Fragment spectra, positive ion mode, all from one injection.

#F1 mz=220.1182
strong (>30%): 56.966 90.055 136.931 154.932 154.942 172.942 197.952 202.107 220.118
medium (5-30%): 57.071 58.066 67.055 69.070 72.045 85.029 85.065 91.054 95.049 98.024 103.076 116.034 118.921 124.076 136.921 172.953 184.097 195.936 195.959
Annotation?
[M+H]+ of C9H17NO5; best candidate, uncertain: pantothenic acid, CC(C)(CO)C(O)C(=O)NCCC(=O)O. Much of the strong signal is not assigned to this ion. It comes off at 0.8 min.

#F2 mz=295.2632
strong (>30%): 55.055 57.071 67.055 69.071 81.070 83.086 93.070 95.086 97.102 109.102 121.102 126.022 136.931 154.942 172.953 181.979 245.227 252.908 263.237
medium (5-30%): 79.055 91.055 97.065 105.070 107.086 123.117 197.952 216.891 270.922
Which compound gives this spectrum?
By mass alone: 123.117 C9H15+, 121.102 C9H13+, 109.102 C8H13+, 107.086 C8H11+, 97.102 C7H13+, 97.065 C6H9O+, 95.086 C7H11+, 93.070 C7H9+, 91.055 C7H7+, 83.086 C6H11+, 81.070 C6H9+, 79.055 C6H7+, 69.071 C5H9+, 67.055 C5H7+, 57.071 C4H9+, 55.055 C4H7+. It comes off at 0.8 min.

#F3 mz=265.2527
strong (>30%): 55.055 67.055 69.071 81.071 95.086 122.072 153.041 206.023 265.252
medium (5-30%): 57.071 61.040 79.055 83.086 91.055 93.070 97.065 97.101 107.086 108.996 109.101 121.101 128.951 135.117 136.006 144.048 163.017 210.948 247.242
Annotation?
Ion formula C18H33O+; adduct and structure open. It comes off at 0.8 min.
Annotated peaks: 265.252 C18H33O+ precursor | 247.242 C18H31+ (loss of H2O) | 135.117 C10H15+ | 121.101 C9H13+ | 109.101 C8H13+ | 107.086 C8H11+ | 97.101 C7H13+ | 97.065 C6H9O+ | 95.086 C7H11+ | 93.070 C7H9+ | 91.055 C7H7+ | 83.086 C6H11+ | 81.071 C6H9+ | 79.055 C6H7+ | 69.071 C5H9+ | 67.055 C5H7+ | 57.071 C4H9+ | 55.055 C4H7+

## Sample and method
Species: Mus musculus
Mass spectrometer: Q Exactive
Preparation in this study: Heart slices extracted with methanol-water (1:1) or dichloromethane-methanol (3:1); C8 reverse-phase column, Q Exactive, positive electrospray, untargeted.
Run details: material: heart slices; method: C8 column, positive mode, Q Exactive; latitude and longitude as deposited: 35.19 N, 97.44 W; extract: methanol-water (1:1)
Study: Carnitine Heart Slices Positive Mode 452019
